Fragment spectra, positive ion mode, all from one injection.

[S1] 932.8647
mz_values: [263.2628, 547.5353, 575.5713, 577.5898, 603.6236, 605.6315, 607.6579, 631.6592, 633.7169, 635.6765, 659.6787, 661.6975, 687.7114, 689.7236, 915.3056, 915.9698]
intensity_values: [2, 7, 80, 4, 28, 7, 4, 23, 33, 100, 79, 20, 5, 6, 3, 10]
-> Ion formula C59H114NO6+; adduct and structure open. A better scan would help confirm this. RT = 1780 s

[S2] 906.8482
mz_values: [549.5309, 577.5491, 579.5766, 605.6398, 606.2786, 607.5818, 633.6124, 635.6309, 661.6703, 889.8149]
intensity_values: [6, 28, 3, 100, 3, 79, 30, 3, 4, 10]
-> Ion formula probably C57H112NO6+. RT = 1774 s

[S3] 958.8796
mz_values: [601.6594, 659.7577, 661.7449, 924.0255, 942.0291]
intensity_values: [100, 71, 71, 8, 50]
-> Ion formula probably C61H116NO6+. RT = 1777 s

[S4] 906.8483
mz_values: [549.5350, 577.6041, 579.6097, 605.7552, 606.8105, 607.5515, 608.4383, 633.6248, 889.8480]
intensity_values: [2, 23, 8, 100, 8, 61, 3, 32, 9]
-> Ion formula probably C57H112NO6+. A better scan would help confirm this. RT = 1765 s

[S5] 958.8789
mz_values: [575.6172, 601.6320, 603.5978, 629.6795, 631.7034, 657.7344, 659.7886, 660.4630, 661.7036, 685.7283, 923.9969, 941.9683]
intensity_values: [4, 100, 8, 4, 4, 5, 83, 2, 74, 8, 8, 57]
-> Ion formula probably C61H116NO6+. RT = 1769 s

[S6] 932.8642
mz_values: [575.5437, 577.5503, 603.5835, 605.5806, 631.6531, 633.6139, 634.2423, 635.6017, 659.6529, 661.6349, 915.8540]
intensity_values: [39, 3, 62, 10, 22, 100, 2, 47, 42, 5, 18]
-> Ion formula C59H114NO6+; adduct and structure open. A better scan would help confirm this. RT = 1771 s

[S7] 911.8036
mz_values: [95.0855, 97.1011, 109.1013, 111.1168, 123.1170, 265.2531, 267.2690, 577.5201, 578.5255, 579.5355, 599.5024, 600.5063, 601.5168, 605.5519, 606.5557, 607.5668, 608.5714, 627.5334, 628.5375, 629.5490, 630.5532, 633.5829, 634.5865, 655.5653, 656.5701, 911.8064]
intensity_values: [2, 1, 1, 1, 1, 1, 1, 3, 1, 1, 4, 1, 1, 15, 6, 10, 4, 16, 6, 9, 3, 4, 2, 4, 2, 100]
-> Ion C57H108NaO6+, likely [M+Na]+ of C57H108O6; structure open. Likely class: Glycerolipids. RT = 1766 s.
Peaks: 911.8064: precursor; 655.5653: C41H76NaO4+; 633.5829: C41H77O4+; 627.5334: C39H72NaO4+; 607.5668: C39H75O4+; 605.5519: C39H73O4+; 601.5168: C37H70NaO4+; 599.5024: C37H68NaO4+; 579.5355: C37H71O4+; 577.5201: C37H69O4+; 267.2690: C18H35O+; 265.2531: C18H33O+; 123.1170: C9H15+; 111.1168: C8H15+; 109.1013: C8H13+; 97.1011: C7H13+; 95.0855: C7H11+

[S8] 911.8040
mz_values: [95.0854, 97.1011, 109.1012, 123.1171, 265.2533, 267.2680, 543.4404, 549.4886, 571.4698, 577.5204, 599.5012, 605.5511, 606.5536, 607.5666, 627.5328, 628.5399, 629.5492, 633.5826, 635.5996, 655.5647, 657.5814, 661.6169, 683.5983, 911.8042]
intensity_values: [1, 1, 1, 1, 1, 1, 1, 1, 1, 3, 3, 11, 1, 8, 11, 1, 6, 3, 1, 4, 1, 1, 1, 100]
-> Ion C57H108NaO6+, likely [M+Na]+ of C57H108O6; structure open. RT = 1778 s.
Peaks: 911.8042: precursor; 655.5647: C41H76NaO4+; 635.5996: C41H79O4+; 633.5826: C41H77O4+; 627.5328: C39H72NaO4+; 607.5666: C39H75O4+; 605.5511: C39H73O4+; 599.5012: C37H68NaO4+; 577.5204: C37H69O4+; 571.4698: C35H64NaO4+; 549.4886: C35H65O4+; 543.4404: C33H60NaO4+; 267.2680: C18H35O+; 265.2533: C18H33O+; 123.1171: C9H15+; 109.1012: C8H13+; 97.1011: C7H13+; 95.0854: C7H11+

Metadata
Source: Homo sapiens
MS platform: LTQ Velos ETD
Sample: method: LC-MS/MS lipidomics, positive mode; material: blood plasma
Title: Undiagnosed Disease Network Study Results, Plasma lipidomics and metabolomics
